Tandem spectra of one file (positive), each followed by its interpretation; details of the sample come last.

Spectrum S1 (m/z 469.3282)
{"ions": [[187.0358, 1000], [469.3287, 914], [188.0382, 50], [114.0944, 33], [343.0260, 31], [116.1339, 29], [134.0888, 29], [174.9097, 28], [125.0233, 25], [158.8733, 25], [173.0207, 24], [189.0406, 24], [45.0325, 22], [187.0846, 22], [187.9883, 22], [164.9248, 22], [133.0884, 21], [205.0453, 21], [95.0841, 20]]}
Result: Tentative composition C28H46NaO4+. Another ion of the same compound would help confirm this. Confidence 0.89. tR 681 s.
Fragment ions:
187.0358: C9H8NaO3+
469.3287: C28H46NaO4+ precursor

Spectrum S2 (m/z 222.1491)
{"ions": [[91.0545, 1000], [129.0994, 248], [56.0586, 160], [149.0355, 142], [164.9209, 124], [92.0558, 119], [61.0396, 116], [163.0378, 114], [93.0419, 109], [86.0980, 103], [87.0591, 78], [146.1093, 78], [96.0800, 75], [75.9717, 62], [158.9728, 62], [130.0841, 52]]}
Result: Tentative composition C13H20NO2+. Some main peaks are unassigned, so the spectrum may be mixed. tR 729 s.

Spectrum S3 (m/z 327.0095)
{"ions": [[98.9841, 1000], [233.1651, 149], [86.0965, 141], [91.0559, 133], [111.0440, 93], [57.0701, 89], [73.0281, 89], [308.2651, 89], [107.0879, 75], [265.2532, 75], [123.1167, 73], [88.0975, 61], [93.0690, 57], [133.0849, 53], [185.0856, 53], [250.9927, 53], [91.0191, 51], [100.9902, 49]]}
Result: By mass alone: 123.1167 C9H15+, 93.0690 C7H9+, 86.0965 C5H12N+, 73.0281 C3H5O2+, 57.0701 C4H9+. tR 757 s.

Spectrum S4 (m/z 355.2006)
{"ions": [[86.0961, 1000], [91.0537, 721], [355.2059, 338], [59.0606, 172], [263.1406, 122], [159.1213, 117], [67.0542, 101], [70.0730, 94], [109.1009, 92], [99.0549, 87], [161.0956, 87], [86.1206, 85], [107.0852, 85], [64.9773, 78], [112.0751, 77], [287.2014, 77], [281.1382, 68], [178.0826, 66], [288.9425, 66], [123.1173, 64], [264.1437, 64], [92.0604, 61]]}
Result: Tentative composition C21H27N2O3+. This scan alone may not settle the call. Confidence 0.89. tR 770 s.
Fragment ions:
59.0606: C2H7N2+
67.0542: C5H7+
86.0961: C5H12N+
91.0537: C7H7+
99.0549: C4H7N2O+
107.0852: C8H11+
109.1009: C8H13+
112.0751: C6H10NO+
123.1173: C9H15+
161.0956: C11H13O+
287.2014: C19H27O2+

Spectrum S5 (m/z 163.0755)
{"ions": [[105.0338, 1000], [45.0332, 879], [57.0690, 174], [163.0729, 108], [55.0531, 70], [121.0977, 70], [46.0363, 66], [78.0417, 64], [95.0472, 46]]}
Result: Ion C10H11O2+, likely [M+H]+ of C10H10O2; structure open. Confidence 0.86. tR 772 s.
Fragment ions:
45.0332: C2H5O+
55.0531: C4H7+
105.0338: C7H5O+
Candidates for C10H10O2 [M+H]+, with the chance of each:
Benzoylacetone, CC(=O)CC(=O)c1ccccc1, p=19%
Allyl benzoate, C=CCOC(=O)c1ccccc1, p=14%
cyclopropyl benzoate, O=C(OC1CC1)c1ccccc1, p=4%
none of these, p=63%

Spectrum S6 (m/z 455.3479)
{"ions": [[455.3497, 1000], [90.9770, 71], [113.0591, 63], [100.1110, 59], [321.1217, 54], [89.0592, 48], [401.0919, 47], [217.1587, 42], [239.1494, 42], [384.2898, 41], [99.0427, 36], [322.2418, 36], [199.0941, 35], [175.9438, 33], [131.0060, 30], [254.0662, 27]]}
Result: The ion is C28H48NaO3+. Another ion of the same compound would help confirm this. tR 788 s.

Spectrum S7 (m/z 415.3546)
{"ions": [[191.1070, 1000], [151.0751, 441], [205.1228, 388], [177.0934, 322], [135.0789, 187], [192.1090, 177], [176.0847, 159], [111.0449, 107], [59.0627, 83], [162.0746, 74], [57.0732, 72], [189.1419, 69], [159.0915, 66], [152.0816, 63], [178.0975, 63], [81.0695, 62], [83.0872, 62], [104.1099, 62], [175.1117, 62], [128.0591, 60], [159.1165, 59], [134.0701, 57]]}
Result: Tentative composition C28H47O2+. This scan alone may not settle the call. Confidence 0.81. tR 789 s.
Fragment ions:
81.0695: C6H9+
111.0449: C6H7O2+
151.0751: C9H11O2+
159.1165: C12H15+
175.1117: C12H15O+
191.1070: C12H15O2+
205.1228: C13H17O2+
Candidates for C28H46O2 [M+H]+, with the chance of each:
CC(=CCC1=CC(=O)C(C)=C(C)C1=O)CCCC(C)CCCC(C)CCCC(C)C, p=14%
CC(C)=CCCC(C)CCCC(C)CCCC1(C)CCc2cc(O)c(C)c(C)c2O1, p=8%
CC(C)=CCCC(C)CCCC(C)CCCC1(C)CCc2c(C)c(O)cc(C)c2O1, p=4%
none of these, p=74%

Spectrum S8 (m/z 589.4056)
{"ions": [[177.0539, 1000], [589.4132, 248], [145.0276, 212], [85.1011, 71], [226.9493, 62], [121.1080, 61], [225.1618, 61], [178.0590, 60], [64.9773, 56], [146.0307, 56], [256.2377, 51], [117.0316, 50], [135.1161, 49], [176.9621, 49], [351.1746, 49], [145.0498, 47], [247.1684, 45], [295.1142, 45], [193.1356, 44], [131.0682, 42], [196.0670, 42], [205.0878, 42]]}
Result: Tentative composition C35H57O7+. This scan alone may not settle the call. Confidence 0.71. tR 794 s.
Fragment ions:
85.1011: C6H13+
135.1161: C10H15+
145.0276: C9H5O2+
145.0498: C6H9O4+
177.0539: C10H9O3+
247.1684: C16H23O2+
589.4132: C35H57O7+ precursor

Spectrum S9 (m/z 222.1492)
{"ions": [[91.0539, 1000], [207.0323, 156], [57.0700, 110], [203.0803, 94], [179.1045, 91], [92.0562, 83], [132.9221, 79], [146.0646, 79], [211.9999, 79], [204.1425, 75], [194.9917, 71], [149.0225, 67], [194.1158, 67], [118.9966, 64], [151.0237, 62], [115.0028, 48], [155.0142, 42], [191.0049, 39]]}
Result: The ion is C13H20NO2+. This scan alone may not settle the call. Confidence 0.96. tR 798 s.
Fragment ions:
57.0700: C4H9+
91.0539: C7H7+

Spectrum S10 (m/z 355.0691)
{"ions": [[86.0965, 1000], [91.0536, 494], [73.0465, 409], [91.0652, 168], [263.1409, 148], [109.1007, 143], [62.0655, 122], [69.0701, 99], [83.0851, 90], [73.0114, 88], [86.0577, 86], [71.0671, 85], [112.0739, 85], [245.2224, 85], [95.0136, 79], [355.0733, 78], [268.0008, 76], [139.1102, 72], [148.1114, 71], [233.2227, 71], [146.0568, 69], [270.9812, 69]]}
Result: By mass alone: 148.1114 C10H14N+, 109.1007 C8H13+, 95.0136 C5H3O2+, 91.0536 C7H7+, 86.0965 C5H12N+, 83.0851 C6H11+, 69.0701 C5H9+. tR 809 s.

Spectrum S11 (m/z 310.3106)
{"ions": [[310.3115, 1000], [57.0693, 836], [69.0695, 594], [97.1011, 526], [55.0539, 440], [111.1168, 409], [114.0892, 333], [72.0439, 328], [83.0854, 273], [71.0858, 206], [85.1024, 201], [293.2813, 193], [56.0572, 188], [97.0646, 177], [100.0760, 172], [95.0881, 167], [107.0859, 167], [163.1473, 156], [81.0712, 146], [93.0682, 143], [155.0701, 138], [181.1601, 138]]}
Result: Tentatively the lipid FA 20:1 amide (C20H39NO, [M+H]+). Confidence 0.58. tR 818 s.
Fragment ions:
55.0539: C4H7+
57.0693: C4H9+
69.0695: C5H9+
71.0858: C5H11+
72.0439: C3H6NO+
83.0854: C6H11+
97.0646: C6H9O+
97.1011: C7H13+
100.0760: C5H10NO+
107.0859: C8H11+
111.1168: C8H15+
163.1473: C12H19+
310.3115: C20H40NO+ precursor

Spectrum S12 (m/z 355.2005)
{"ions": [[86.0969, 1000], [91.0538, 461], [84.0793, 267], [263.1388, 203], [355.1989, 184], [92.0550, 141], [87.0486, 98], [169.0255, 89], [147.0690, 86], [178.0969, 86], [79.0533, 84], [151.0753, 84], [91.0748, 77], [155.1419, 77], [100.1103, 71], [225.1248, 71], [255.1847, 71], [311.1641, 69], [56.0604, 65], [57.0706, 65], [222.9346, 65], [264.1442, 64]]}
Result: Tentative composition C21H27N2O3+. Confidence 0.75. tR 822 s.
Fragment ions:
57.0706: C4H9+
79.0533: C6H7+
86.0969: C5H12N+
91.0538: C7H7+
91.0748: C4H11O2+
151.0753: C9H11O2+
155.1419: C10H19O+
255.1847: C17H23N2+
263.1388: C14H19N2O3+
311.1641: C20H23O3+
355.1989: C21H27N2O3+ precursor

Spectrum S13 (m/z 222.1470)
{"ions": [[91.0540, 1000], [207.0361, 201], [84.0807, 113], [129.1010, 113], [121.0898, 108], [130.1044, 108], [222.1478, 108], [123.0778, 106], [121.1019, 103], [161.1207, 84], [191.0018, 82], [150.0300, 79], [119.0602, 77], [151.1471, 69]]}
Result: The ion is C13H20NO2+. This scan alone may not settle the call. Confidence 0.95. tR 823 s.
Fragment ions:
84.0807: C5H10N+
91.0540: C7H7+
121.1019: C9H13+
151.1471: C11H19+
222.1478: C13H20NO2+ precursor

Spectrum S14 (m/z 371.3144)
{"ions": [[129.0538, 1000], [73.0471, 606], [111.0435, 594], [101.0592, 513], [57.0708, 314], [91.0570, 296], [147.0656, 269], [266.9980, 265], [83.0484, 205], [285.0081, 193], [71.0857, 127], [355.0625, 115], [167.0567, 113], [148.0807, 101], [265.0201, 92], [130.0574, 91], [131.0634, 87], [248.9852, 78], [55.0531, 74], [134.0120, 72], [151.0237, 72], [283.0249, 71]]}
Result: The ion is C22H43O4+. This scan alone may not settle the call. Confidence 0.95. tR 847 s.
Fragment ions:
57.0708: C4H9+
71.0857: C5H11+
83.0484: C5H7O+
101.0592: C5H9O2+
111.0435: C6H7O2+
129.0538: C6H9O3+
147.0656: C6H11O4+

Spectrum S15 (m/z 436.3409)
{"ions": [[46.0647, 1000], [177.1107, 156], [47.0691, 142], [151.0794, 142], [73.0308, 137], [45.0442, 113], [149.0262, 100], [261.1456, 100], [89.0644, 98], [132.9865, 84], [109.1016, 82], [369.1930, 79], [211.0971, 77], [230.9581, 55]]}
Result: Tentative composition C26H46NO4+. Confidence 0.79. tR 850 s.
Fragment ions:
46.0647: C2H8N+
109.1016: C8H13+
211.0971: C11H15O4+
Candidates, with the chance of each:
Diisononyl phthalate, CC(C)CCCCCCOC(=O)c1ccccc1C(=O)OCCCCCCC(C)C as [M+NH4]+, p=4%
Octyl decyl phthalate, CCCCCCCCCCOC(=O)c1ccccc1C(=O)OCCCCCCCC as [M+NH4]+, p=4%
CCCCCCCCCCCCCCC(O)CC(=O)NCCc1ccc(O)c(OC)c1 as [M+H]+ (in silico), p=4%
none of these, p=88%

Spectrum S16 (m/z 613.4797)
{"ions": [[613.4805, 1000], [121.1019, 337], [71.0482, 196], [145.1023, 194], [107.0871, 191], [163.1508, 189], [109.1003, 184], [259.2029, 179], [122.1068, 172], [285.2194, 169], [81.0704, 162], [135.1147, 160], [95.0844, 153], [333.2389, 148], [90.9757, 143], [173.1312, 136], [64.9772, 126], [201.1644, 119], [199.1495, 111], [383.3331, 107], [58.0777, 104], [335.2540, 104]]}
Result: The ion is C39H65O5+. This scan alone may not settle the call. tR 868 s.

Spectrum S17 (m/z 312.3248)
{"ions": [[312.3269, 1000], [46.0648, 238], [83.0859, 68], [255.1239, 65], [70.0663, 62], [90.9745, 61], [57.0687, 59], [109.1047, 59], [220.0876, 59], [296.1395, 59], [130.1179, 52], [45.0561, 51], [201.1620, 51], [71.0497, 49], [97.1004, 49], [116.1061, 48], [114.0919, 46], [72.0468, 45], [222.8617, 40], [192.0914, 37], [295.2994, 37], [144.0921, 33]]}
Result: Ion C20H42NO+, likely [M+H]+ of C20H41NO; structure open. tR 870 s.

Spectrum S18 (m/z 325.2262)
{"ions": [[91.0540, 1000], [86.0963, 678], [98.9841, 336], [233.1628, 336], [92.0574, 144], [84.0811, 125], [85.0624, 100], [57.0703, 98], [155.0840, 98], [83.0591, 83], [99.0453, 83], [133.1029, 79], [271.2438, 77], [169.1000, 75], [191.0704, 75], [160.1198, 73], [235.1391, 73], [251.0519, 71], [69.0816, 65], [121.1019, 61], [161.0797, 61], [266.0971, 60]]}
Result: The ion is C21H29N2O+. This scan alone may not settle the call. Confidence 0.97. tR 870 s.
Fragment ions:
57.0703: C4H9+
84.0811: C5H10N+
86.0963: C5H12N+
91.0540: C7H7+
121.1019: C9H13+
169.1000: C13H13+

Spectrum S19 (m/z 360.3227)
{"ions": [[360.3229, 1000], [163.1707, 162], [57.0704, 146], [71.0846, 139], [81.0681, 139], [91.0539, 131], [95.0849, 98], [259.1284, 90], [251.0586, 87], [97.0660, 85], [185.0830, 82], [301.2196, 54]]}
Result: The ion is C22H43NNaO+. Class: Fatty Acyls. Another ion of the same compound would help confirm this. Confidence 0.97. tR 873 s.
Fragment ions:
57.0704: C4H9+
71.0846: C5H11+
91.0539: C7H7+
95.0849: C7H11+
360.3229: C22H43NNaO+ precursor

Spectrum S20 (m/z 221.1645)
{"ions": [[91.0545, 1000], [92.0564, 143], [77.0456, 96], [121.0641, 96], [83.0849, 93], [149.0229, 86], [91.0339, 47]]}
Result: Ion C13H21N2O+, likely [M+H]+ of C13H20N2O; structure open. Confidence 0.75. tR 894 s.
Fragment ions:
83.0849: C6H11+
91.0545: C7H7+
121.0641: C8H9O+

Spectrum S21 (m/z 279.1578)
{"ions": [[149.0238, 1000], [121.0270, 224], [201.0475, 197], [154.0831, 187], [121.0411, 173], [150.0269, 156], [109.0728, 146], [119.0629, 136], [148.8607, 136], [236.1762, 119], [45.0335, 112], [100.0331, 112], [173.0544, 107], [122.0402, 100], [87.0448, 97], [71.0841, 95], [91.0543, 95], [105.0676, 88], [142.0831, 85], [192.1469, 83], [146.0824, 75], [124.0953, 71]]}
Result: Ion C16H23O4+, likely [M+H]+ of C16H22O4; structure open. Some main peaks are unassigned, so the spectrum may be mixed. tR 903 s.

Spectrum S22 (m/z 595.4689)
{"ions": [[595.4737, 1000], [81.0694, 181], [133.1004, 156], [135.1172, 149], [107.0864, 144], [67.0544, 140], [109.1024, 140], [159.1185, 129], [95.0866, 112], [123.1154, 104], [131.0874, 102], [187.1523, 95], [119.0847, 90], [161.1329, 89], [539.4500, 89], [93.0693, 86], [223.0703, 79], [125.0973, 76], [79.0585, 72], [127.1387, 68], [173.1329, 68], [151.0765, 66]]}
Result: Tentative composition C39H63O4+. tR 913 s.

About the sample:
MS platform: Bruker Daltonics maXis series
Preparation in this study: Tissue powder extracted with MeOH:ammonium acetate buffer (polar) or MTBE:MeOH:water (lipid); UPLC-ESI-qTOF (Bruker maXis), positive mode, data-dependent MS/MS; polar extracts injected concentrated and 1:10 diluted.
Run type: pooled QC
Method: diluted 1:10 injection, positive mode
Study: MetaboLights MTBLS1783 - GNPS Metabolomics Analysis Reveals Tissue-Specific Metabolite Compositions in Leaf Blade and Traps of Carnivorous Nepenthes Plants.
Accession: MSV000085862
